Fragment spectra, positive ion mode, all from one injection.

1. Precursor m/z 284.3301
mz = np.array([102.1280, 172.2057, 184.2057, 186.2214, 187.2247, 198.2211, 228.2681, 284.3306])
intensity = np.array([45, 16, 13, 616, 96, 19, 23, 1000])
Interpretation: Tentative composition C19H42N+. tR 5.1 min.
Fragment ions: 284.3306: precursor; 186.2214: C12H28N+ (loss of C7H14); 102.1280: C6H16N+ (loss of C13H26)

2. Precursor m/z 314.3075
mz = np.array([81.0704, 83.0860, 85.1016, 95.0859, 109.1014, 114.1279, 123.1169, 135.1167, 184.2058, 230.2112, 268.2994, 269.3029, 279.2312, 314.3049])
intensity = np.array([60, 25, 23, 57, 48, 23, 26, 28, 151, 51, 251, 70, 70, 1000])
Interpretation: By mass alone: 114.1279 C7H16N+, 109.1014 C8H13+, 95.0859 C7H11+, 85.1016 C6H13+, 83.0860 C6H11+, 81.0704 C6H9+. tR 4.7 min.

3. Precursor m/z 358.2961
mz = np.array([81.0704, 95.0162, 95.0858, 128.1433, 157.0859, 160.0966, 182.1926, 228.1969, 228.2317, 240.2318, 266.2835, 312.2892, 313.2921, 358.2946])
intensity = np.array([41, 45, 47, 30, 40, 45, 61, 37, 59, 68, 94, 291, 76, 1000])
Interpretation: Tentative composition C20H40NO4+. tR 4.5 min.
Fragment ions: 358.2946: precursor; 312.2892: C19H38NO2+ (loss of CH2O2); 240.2318: C15H30NO+ (loss of C5H10O3); 228.2317: C14H30NO+ (loss of C6H10O3); 228.1969: C13H26NO2+ (loss of C7H14O2); 160.0966: C7H14NO3+ (loss of C13H26O); 157.0859: C8H13O3+; 128.1433: C8H18N+; 95.0858: C7H11+; 81.0704: C6H9+

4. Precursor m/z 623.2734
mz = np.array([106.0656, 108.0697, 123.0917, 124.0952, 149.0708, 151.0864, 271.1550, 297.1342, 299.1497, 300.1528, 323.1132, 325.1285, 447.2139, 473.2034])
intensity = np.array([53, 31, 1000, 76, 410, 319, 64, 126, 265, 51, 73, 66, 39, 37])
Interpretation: By mass alone: 123.0917 C7H11N2+, 106.0656 C7H8N+. tR 4.4 min.

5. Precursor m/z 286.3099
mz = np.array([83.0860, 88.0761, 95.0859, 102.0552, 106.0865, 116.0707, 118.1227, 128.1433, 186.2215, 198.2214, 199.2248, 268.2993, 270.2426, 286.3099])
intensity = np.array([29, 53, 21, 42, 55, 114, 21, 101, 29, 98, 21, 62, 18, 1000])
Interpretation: Tentative composition C18H40NO+. tR 4.8 min.
Fragment ions: 286.3099: precursor; 268.2993: C18H38N+ (loss of H2O); 198.2214: C13H28N+ (loss of C5H12O); 186.2215: C12H28N+ (loss of C6H12O); 128.1433: C8H18N+ (loss of C10H22O); 118.1227: C6H16NO+ (loss of C12H24); 95.0859: C7H11+ (loss of C11H29NO); 88.0761: C4H10NO+ (loss of C14H30); 83.0860: C6H11+

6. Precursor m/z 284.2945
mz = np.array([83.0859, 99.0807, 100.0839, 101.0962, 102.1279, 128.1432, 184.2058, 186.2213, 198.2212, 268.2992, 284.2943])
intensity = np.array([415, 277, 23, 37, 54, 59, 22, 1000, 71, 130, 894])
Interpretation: Tentative composition C18H38NO+. This scan alone may not settle the call. tR 4.5 min.
Fragment ions: 284.2943: precursor; 198.2212: C13H28N+ (loss of C5H10O); 186.2213: C12H28N+ (loss of C6H10O); 128.1432: C8H18N+ (loss of C10H20O); 102.1279: C6H16N+ (loss of C12H22O); 99.0807: C6H11O+ (loss of C12H27N); 83.0859: C6H11+

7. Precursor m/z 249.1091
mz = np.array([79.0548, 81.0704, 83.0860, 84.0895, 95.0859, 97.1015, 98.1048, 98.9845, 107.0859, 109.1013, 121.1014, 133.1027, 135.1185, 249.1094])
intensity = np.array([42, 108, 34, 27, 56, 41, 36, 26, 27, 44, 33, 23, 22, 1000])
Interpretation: Tentative composition C9H17N2O6+. The call may need more than this one scan. tR 4.7 min.
Fragment ions: 249.1094: precursor; 109.1013: C8H13+ (loss of CH4N2O6); 107.0859: C8H11+ (loss of CH6N2O6); 97.1015: C7H13+ (loss of C2H4N2O6); 95.0859: C7H11+ (loss of C2H6N2O6); 83.0860: C6H11+ (loss of C3H6N2O6); 81.0704: C6H9+ (loss of C3H8N2O6); 79.0548: C6H7+ (loss of C3H10N2O6)
Candidates for C9H16N2O6 [M+H]+, with the chance of each: Glu-Thr, CC(O)C(NC(=O)C(N)CCC(=O)O)C(=O)O, p=0.26; gamma-glutamylthreonine, CC(O)C(NC(=O)CCC(N)C(=O)O)C(=O)O, p=0.06; other, p=0.68

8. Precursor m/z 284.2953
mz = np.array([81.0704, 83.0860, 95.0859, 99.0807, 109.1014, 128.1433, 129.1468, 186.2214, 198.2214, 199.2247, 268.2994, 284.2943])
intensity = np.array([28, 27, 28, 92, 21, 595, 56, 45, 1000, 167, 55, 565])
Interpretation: C18H38NO+; most likely C18H37NO as [M+H]+. No structure assigned. tR 4.8 min.
Fragment ions: 284.2943: precursor; 198.2214: C13H28N+ (loss of C5H10O); 186.2214: C12H28N+ (loss of C6H10O); 128.1433: C8H18N+ (loss of C10H20O); 99.0807: C6H11O+ (loss of C12H27N)

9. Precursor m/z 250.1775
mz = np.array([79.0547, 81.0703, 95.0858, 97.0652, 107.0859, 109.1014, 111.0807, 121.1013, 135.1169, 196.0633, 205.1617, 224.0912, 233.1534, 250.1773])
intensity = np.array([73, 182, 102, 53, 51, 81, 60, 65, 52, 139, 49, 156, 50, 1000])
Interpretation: Composition C13H25NNaO2+; not identified further. Another ion of the same compound would help confirm this. tR 4.3 min.

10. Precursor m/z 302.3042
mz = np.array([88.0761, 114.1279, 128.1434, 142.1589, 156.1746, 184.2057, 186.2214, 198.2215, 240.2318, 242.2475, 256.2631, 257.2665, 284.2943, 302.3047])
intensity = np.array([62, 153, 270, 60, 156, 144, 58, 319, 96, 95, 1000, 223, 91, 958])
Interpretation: Tentative composition C18H40NO2+. This scan alone may not settle the call. tR 4.7 min.
Fragment ions: 302.3047: precursor; 284.2943: C18H38NO+ (loss of H2O); 256.2631: C16H34NO+ (loss of C2H6O); 242.2475: C15H32NO+ (loss of C3H8O); 240.2318: C15H30NO+ (loss of C3H10O); 198.2215: C13H28N+ (loss of C5H12O2); 186.2214: C12H28N+ (loss of C6H12O2); 184.2057: C12H26N+ (loss of C6H14O2); 156.1746: C10H22N+ (loss of C8H18O2); 142.1589: C9H20N+ (loss of C9H20O2); 128.1434: C8H18N+ (loss of C10H22O2); 114.1279: C7H16N+ (loss of C11H24O2); 88.0761: C4H10NO+

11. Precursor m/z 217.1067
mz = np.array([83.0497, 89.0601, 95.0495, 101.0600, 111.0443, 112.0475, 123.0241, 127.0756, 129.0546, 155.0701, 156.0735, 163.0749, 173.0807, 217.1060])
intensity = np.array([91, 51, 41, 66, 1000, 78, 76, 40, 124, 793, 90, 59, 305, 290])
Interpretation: Tentatively Lactone G (AA-DEG), O=C1CCCCC(=O)OCCOCCO1 (C10H16O5, [M+H]+). tR 4.5 min.
Fragment ions: 217.1060: precursor; 173.0807: C8H13O4+ (loss of C2H4O); 163.0749: C10H11O2+ (loss of 3 H2O); 155.0701: C8H11O3+ (loss of C2H6O2); 129.0546: C6H9O3+ (loss of C4H8O2); 127.0756: C7H11O2+ (loss of C3H6O3); 111.0443: C6H7O2+ (loss of C4H10O3); 101.0600: C5H9O2+ (loss of C5H8O3); 95.0495: C6H7O+ (loss of C4H10O4); 89.0601: C4H9O2+ (loss of C6H8O3); 83.0497: C5H7O+ (loss of C5H10O4)
Candidates for C10H16O5 [M+H]+, with the chance of each: Lactone G (AA-DEG), O=C1CCCCC(=O)OCCOCCO1, p=0.61; other, p=0.39

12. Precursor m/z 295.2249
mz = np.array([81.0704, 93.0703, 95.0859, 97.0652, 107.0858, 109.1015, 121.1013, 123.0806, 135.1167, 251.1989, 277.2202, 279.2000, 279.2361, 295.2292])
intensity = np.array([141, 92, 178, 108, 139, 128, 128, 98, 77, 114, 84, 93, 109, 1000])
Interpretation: By mass alone: 135.1167 C10H15+, 121.1013 C9H13+, 95.0859 C7H11+, 93.0703 C7H9+, 81.0704 C6H9+. tR 4.5 min.

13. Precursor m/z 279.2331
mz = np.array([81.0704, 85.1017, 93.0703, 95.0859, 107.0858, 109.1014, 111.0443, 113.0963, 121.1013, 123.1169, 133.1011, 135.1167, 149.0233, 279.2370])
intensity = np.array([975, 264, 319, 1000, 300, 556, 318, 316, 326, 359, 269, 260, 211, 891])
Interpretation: By mass alone: 135.1167 C10H15+, 133.1011 C10H13+, 121.1013 C9H13+, 113.0963 C7H13O+, 111.0443 C6H7O2+, 109.1014 C8H13+, 107.0858 C8H11+, 95.0859 C7H11+, 93.0703 C7H9+, 85.1017 C6H13+, 81.0704 C6H9+. tR 4.6 min.

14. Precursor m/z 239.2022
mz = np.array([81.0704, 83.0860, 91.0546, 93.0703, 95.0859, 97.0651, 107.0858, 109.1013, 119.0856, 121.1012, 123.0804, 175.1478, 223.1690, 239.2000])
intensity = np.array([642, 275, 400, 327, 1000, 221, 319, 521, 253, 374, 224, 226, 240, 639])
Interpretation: By mass alone: 123.0804 C8H11O+, 121.1012 C9H13+, 109.1013 C8H13+, 107.0858 C8H11+, 97.0651 C6H9O+, 95.0859 C7H11+, 93.0703 C7H9+, 83.0860 C6H11+, 81.0704 C6H9+. tR 4.6 min.

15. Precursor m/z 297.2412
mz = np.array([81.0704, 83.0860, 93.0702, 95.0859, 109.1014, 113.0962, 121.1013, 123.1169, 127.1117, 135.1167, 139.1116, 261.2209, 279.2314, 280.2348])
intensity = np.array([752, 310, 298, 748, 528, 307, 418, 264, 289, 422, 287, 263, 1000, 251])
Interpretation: Tentative composition C18H33O3+. This scan alone may not settle the call. tR 4.9 min.
Fragment ions: 279.2314: C18H31O2+ (loss of H2O); 261.2209: C18H29O+ (loss of 2 H2O); 139.1116: C9H15O+ (loss of C9H18O2); 135.1167: C10H15+ (loss of C8H18O3); 127.1117: C8H15O+ (loss of C10H18O2); 121.1013: C9H13+ (loss of C9H20O3); 113.0962: C7H13O+ (loss of C11H20O2); 109.1014: C8H13+ (loss of C10H20O3); 95.0859: C7H11+; 93.0702: C7H9+; 83.0860: C6H11+; 81.0704: C6H9+

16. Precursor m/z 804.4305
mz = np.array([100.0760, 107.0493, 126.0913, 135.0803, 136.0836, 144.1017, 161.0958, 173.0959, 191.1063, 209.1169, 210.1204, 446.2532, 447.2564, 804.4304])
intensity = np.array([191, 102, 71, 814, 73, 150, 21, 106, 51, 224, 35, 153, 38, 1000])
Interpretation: By mass alone: 126.0913 C7H12NO+, 107.0493 C7H7O+, 100.0760 C5H10NO+. tR 4.4 min.

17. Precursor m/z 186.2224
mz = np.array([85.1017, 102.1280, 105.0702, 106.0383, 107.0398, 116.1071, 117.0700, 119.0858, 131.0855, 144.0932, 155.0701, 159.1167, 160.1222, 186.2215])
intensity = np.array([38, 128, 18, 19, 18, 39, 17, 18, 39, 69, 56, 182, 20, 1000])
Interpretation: Tentative composition C12H28N+. May be an in-source fragment. tR 5.0 min.

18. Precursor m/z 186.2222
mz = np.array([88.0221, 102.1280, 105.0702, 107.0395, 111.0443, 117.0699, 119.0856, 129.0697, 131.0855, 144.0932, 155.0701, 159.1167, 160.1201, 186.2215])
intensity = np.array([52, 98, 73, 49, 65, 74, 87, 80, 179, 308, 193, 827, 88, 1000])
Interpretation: Composition C12H28N+; not identified further. May be an in-source fragment. Some main peaks are unassigned, so the spectrum may be mixed. tR 4.7 min.

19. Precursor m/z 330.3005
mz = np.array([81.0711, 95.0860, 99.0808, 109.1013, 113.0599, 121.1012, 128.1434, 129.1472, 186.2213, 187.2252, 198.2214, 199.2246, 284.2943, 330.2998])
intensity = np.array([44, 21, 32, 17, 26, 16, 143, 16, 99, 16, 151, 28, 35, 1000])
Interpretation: Tentative composition C19H40NO3+. This scan alone may not settle the call. tR 4.5 min.
Fragment ions: 330.2998: precursor; 284.2943: C18H38NO+ (loss of CH2O2); 198.2214: C13H28N+ (loss of C6H12O3); 186.2213: C12H28N+ (loss of C7H12O3); 128.1434: C8H18N+; 121.1012: C9H13+; 113.0599: C6H9O2+; 109.1013: C8H13+; 99.0808: C6H11O+; 95.0860: C7H11+

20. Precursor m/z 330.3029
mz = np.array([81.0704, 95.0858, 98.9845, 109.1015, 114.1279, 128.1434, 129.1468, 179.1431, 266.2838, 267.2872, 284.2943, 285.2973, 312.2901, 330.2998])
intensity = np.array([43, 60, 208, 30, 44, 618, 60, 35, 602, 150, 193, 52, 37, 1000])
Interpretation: By mass alone: 128.1434 C8H18N+, 114.1279 C7H16N+, 95.0858 C7H11+, 81.0704 C6H9+. tR 4.7 min.

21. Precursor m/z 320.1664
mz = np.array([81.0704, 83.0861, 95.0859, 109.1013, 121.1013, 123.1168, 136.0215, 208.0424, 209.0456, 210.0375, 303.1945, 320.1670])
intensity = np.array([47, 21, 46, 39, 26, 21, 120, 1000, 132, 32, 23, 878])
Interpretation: Tentative formulas, best first: C18H26NO2S+ 0.28. tR 4.5 min.

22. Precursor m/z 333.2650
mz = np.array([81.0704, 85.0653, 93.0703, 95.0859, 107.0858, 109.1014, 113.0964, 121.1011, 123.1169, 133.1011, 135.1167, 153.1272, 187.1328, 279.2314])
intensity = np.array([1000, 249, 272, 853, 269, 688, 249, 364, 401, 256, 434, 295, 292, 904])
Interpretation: C18H37O5+; most likely C18H36O5 as [M+H]+. No structure assigned. tR 4.6 min.
Fragment ions: 279.2314: C18H31O2+ (loss of 3 H2O); 187.1328: C10H19O3+ (loss of C8H18O2); 153.1272: C10H17O+ (loss of C8H20O4); 135.1167: C10H15+ (loss of C8H22O5); 133.1011: C10H13+; 121.1011: C9H13+; 113.0964: C7H13O+; 109.1014: C8H13+; 107.0858: C8H11+; 95.0859: C7H11+; 93.0703: C7H9+; 85.0653: C5H9O+; 81.0704: C6H9+
Candidates for C18H36O5 [M+H]+, with the chance of each: 9,11,12-trihydroxyoctadecanoic acid, CCCCCCC(O)C(O)CC(O)CCCCCCCC(=O)O, p=0.09; 10,11,12-trihydroxyoctadecanoic acid, CCCCCCC(O)C(O)C(O)CCCCCCCCC(=O)O, p=0.06; 9,10,12-trihydroxyoctadecanoic acid, CCCCCCC(O)CC(O)C(O)CCCCCCCC(=O)O, p=0.05; other, p=0.80

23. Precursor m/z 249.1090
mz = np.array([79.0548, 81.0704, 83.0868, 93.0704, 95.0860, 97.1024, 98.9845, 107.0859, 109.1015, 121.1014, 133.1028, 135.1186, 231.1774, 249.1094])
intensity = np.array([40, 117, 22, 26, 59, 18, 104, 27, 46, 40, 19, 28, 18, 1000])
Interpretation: By mass alone: 121.1014 C9H13+, 109.1015 C8H13+, 107.0859 C8H11+, 95.0860 C7H11+, 93.0704 C7H9+, 81.0704 C6H9+, 79.0548 C6H7+. tR 4.8 min.

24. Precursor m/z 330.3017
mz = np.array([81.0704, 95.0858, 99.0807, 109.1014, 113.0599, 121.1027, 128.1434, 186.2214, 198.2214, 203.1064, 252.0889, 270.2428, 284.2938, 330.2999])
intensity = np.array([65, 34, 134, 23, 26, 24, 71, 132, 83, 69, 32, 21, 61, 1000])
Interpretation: Tentative composition C19H40NO3+. This scan alone may not settle the call. tR 4.4 min.
Fragment ions: 330.2999: precursor; 270.2428: C16H32NO2+ (loss of C3H8O); 198.2214: C13H28N+ (loss of C6H12O3); 186.2214: C12H28N+ (loss of C7H12O3); 128.1434: C8H18N+; 113.0599: C6H9O2+; 109.1014: C8H13+; 99.0807: C6H11O+; 95.0858: C7H11+; 81.0704: C6H9+

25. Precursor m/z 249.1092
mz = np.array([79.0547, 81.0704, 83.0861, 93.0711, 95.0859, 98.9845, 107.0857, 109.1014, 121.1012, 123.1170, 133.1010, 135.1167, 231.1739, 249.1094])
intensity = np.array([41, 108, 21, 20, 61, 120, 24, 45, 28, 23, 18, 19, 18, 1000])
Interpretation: By mass alone: 135.1167 C10H15+, 133.1010 C10H13+, 121.1012 C9H13+, 109.1014 C8H13+, 107.0857 C8H11+, 95.0859 C7H11+, 83.0861 C6H11+, 81.0704 C6H9+, 79.0547 C6H7+. tR 4.9 min.

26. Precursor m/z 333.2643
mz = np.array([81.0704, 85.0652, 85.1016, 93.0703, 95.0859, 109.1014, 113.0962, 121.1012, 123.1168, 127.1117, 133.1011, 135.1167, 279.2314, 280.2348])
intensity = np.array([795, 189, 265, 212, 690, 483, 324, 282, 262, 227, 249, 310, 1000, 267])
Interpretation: C18H37O5+; most likely C18H36O5 as [M+H]+. No structure assigned. Likely class: Fatty Acyls. tR 4.8 min.
Fragment ions: 279.2314: C18H31O2+ (loss of 3 H2O); 135.1167: C10H15+ (loss of C8H22O5); 133.1011: C10H13+; 127.1117: C8H15O+; 121.1012: C9H13+; 113.0962: C7H13O+; 109.1014: C8H13+; 95.0859: C7H11+; 93.0703: C7H9+; 85.1016: C6H13+; 85.0652: C5H9O+; 81.0704: C6H9+
Candidates for C18H36O5 [M+H]+, with the chance of each: 9,11,12-trihydroxyoctadecanoic acid, CCCCCCC(O)C(O)CC(O)CCCCCCCC(=O)O, p=0.09; 10,11,12-trihydroxyoctadecanoic acid, CCCCCCC(O)C(O)C(O)CCCCCCCCC(=O)O, p=0.06; 9,10,12-trihydroxyoctadecanoic acid, CCCCCCC(O)CC(O)C(O)CCCCCCCC(=O)O, p=0.05; other, p=0.80

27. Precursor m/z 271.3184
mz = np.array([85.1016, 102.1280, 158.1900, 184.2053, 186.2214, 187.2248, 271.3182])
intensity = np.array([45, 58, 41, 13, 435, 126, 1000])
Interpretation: Composition C18H40N+; not identified further. Likely class: Organonitrogen compounds. What was isolated is the M+1 isotope of that ion. tR 5.0 min.

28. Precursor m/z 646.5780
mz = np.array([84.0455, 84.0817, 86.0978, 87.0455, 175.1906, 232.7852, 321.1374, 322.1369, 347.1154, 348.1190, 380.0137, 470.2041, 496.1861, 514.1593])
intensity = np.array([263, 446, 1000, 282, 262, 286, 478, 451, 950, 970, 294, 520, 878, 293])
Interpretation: Unassigned. tR 4.4 min.

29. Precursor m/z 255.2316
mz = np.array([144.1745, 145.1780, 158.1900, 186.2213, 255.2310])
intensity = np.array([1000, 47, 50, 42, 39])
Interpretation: C16H31O2+; most likely C16H30O2 as [M+H]+. No structure assigned. Some main peaks are unassigned, so the spectrum may be mixed. tR 4.8 min.

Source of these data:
Mass spectrometer: Q Exactive
Study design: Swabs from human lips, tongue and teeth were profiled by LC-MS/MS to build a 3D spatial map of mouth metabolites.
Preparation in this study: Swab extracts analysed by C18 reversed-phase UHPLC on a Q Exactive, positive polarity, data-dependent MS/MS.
Run type: standard
Method: C18 RP-UHPLC, Q Exactive, positive mode
Title: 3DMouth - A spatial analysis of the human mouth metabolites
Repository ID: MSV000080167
